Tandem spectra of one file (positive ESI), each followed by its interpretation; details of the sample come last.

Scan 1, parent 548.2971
tall (>40%): 184.072 [C5H15NO4P+]	363.288 [C23H39O3+]	546.355	548.297 [C26H47NO9P+ (precursor)] | medium (10-40%): 104.106 [C5H14NO+]	106.048 [C3H8NO3+] | short (<10%): 88.038 [C3H6NO2+]	173.019 [C3H10O6P+]	289.250 [C20H33O+]	364.291	376.285 [C23H38NO3+]	443.254 [C23H40O6P+]	530.285 [C26H45NO8P+]
What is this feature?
Ion formula C26H47NO9P+; adduct and structure open. Likely class: Glycerophospholipids. (p = 0.98). Eluted at 510 s.

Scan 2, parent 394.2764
tall (>40%): 122.026 [C3H8NO2S+]	149.131 [C11H17+] | medium (10-40%): 81.069 [C6H9+]	83.085 [C6H11+]	95.084 [C7H11+]	107.085 [C8H11+]	109.101 [C8H13+]	121.100 [C9H13+]	123.117 [C9H15+]	135.116 [C10H15+]	137.130 [C10H17+]	147.116 [C11H15+]	161.131 [C12H17+]	163.150	177.162 [C13H21+]	191.181	203.181 [C12H27S+]	205.195 [C15H25+]	217.197 [C13H29S+]	273.258	394.279 [C23H40NO2S+ (precursor)] | short (<10%): 93.068 [C7H9+]	96.092	105.000 [C3H5O2S+]	111.117 [C8H15+]	122.104	123.029	133.101 [C10H13+]	138.134	138.976	175.149 [C10H23S+]	189.162 [C14H21+]	274.262	305.228 [C20H33S+]	379.304	392.289
Which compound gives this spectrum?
[M+H]+ of C23H39NO2S; best candidate, uncertain: S-geranylgeranyl-cysteine, CC(C)=CCCC(C)=CCCC(C)=CCCC(C)=CCSCC(N)C(=O)O. Likely class: Prenol lipids. (p = 0.56). Eluted at 511 s.
Ranked candidates for C23H39NO2S [M+H]+: S-geranylgeranyl-cysteine, CC(C)=CCCC(C)=CCCC(C)=CCCC(C)=CCSCC(N)C(=O)O 0.56; CC(C)=CCCC(C)=CCC(C=C(C)CCC=C(C)C)SCC(N)C(=O)O 0.06; CC(C)=CCCC(C)=CCCC(C)=CCCC(C)=CCNC(CS)C(=O)O 0.05; CC(C)=CCCC(C)=CCCC(C)=CCCC(C)=CCOC(=O)C(N)CS 0.03; not listed 0.30

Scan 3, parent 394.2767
tall (>40%): 81.068 [C6H9+]	122.026 [C3H8NO2S+]	123.115 [C9H15+]	135.116 [C10H15+]	149.131 [C11H17+] | medium (10-40%): 76.022 [C2H6NS+]	93.070 [C7H9+]	95.084 [C7H11+]	107.081	109.099 [C8H13+]	121.100 [C9H13+]	137.131 [C10H17+]	138.135	147.115 [C11H15+]	163.147 [C12H19+]	177.163 [C13H21+]	191.178 [C14H23+]	203.179 [C15H23+]	217.196 [C13H29S+]	273.256 [C20H33+]	394.277 [C23H40NO2S+ (precursor)] | short (<10%): 79.053 [C6H7+]	91.052 [C7H7+]	95.110	97.102 [C7H13+]	105.068 [C8H9+]	110.101	124.018	161.130 [C12H17+]	165.165	189.161 [C14H21+]	205.197	326.214 [C18H32NO2S+]	371.269	379.300	392.286
Identity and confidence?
[M+H]+ of C23H39NO2S; best candidate, uncertain: S-geranylgeranyl-cysteine, CC(C)=CCCC(C)=CCCC(C)=CCCC(C)=CCSCC(N)C(=O)O. Likely class: Prenol lipids. (p = 0.56). Eluted at 511 s.
Ranked candidates for C23H39NO2S [M+H]+: S-geranylgeranyl-cysteine, CC(C)=CCCC(C)=CCCC(C)=CCCC(C)=CCSCC(N)C(=O)O 0.56; CC(C)=CCCC(C)=CCC(C=C(C)CCC=C(C)C)SCC(N)C(=O)O 0.06; CC(C)=CCCC(C)=CCCC(C)=CCCC(C)=CCNC(CS)C(=O)O 0.05; CC(C)=CCCC(C)=CCCC(C)=CCCC(C)=CCOC(=O)C(N)CS 0.03; not listed 0.30

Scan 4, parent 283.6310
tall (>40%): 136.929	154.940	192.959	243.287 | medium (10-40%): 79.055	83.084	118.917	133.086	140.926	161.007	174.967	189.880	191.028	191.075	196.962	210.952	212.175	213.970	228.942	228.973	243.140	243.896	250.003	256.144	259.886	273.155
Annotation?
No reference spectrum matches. Formula: undetermined. Small ions: 83.084 C6H11+, 79.055 C6H7+. Eluted at 513 s.

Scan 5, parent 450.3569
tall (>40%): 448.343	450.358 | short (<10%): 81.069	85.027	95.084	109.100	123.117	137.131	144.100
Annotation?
Ion formula probably C27H48NO4+. Eluted at 513 s.

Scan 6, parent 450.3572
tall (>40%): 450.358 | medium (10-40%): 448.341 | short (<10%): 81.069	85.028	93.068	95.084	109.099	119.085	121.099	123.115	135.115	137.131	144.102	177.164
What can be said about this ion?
Ion formula probably C27H48NO4+. Eluted at 514 s.

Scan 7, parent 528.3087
tall (>40%): 528.309 [C27H47NO7P+ (precursor)] | medium (10-40%): 387.289 [C25H39O3+]	510.290 [C27H45NO6P+] | short (<10%): 93.070 [C7H9+]	117.070 [C9H9+]	134.101	145.120	155.011	177.004	177.090 [C11H13O2+]	184.074 [C12H10NO+]	187.152	195.001	216.064 [C12H10NO3+]	229.201	293.226	307.841	337.274	339.292	340.294	356.296	371.119	372.275	385.257	388.289	411.011	457.203	481.140	481.328	491.288	496.169	511.299	518.255	525.276	525.337	526.297
What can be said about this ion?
Ion formula probably C27H47NO7P+. Likely class: Glycerophospholipids. (p = 0.61). Eluted at 515 s.

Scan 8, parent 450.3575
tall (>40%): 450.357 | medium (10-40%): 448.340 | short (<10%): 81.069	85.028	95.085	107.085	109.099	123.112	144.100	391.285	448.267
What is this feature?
Ion formula probably C27H48NO4+. Eluted at 516 s.

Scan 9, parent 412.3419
tall (>40%): 412.341 [C24H46NO4+ (precursor)] | medium (10-40%): 85.028 [C4H5O2+] | short (<10%): 97.098	144.103	163.147 [C12H19+]	233.224 [C17H29+]	251.233 [C17H31O+]	255.164	297.203 [C17H29O4+]	353.233	353.267 [C21H37O4+]	354.267
What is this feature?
Ion formula probably C24H46NO4+. Likely class: Fatty Acyls. (p = 0.83). Eluted at 516 s.

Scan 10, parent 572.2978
tall (>40%): 106.049 [C3H8NO3+]	387.287 [C25H39O3+]	570.359	572.296 | medium (10-40%): 88.038 [C3H6NO2+]	104.106 [C5H14NO+]	155.010 [C3H8O5P+]	173.021	184.072 [C5H15NO4P+]	295.245	313.249 [C22H33O+]	388.291	400.284 [C25H38NO3+]	554.286 [C28H45NO8P+] | short (<10%): 81.068 [C6H9+]	93.070 [C7H9+]	98.982 [H4O4P+]	117.068 [C9H9+]	119.085 [C9H11+]	131.084 [C10H11+]	147.114	173.134	201.163 [C15H21+]	211.146	229.198	260.050	271.240 [C20H31+]	385.274 [C25H37O3+]	389.301 [C25H41O3+]	467.258	479.193	485.263 [C25H42O7P+]	555.293
What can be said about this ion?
A weak lead: LPS 22:5, C28H46NO9P, [M+H]+. (p = 0.57). Eluted at 517 s.

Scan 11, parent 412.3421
tall (>40%): 412.341 [C24H46NO4+ (precursor)] | medium (10-40%): 85.028 [C4H5O2+] | short (<10%): 85.103	86.032	109.101 [C8H13+]	144.103	184.074	251.234 [C17H31O+]	269.176	353.270
Which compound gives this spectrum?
Ion formula probably C24H46NO4+. Likely class: Fatty Acyls. (p = 0.82). Eluted at 517 s.

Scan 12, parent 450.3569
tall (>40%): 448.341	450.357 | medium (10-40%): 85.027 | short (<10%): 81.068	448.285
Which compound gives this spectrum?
Ion formula probably C27H48NO4+. Eluted at 517 s.

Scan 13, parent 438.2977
tall (>40%): 438.297 [C21H45NO6P+ (precursor)] | medium (10-40%): 266.282 [C18H36N+]	284.293 [C18H38NO+] | short (<10%): 155.010 [C3H8O5P+]	198.048	267.287	364.262 [C18H39NO4P+]	395.254 [C19H40O6P+]	396.250 [C18H39NO6P+]	420.288 [C21H43NO5P+]	421.293	436.341
Annotation?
Likely the lipid LPE O-16:1 (C21H44NO6P, [M+H]+). (p = 0.89). Eluted at 518 s.

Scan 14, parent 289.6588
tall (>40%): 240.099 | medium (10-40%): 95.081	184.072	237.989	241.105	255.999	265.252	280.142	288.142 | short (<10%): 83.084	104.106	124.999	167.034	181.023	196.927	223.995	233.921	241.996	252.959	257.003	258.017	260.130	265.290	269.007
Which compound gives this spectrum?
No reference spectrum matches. Formula: undetermined. Small ions: 83.084 C6H11+. Eluted at 518 s.

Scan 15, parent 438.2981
tall (>40%): 438.298 [C21H45NO6P+ (precursor)] | medium (10-40%): 266.284 [C18H36N+]	284.296 | short (<10%): 142.023	155.010 [C3H8O5P+]	267.285	268.287	270.987	285.297	287.025	364.258 [C18H39NO4P+]	395.253 [C19H40O6P+]	420.291
What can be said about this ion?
A weak lead: LPE O-16:1, C21H44NO6P, [M+H]+. A better scan would help confirm this. (p = 0.54). Eluted at 519 s.

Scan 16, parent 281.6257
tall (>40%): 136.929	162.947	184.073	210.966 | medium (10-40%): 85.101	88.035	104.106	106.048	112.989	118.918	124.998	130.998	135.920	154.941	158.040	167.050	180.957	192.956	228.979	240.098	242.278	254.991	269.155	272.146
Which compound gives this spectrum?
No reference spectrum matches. Formula: undetermined. Eluted at 520 s.

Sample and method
Organism: Mus musculus
MS platform: Bruker impact HD (Q-TOF)
Study design: Maternal and fetal metabolites of pregnant mice at embryonic day 16.5 were profiled by LC-MS.
Time: embryonic day 16.5
Study: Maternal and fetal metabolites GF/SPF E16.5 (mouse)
Tags: Fetomaternal, Germ-Free, Pregnancy, Microbiome
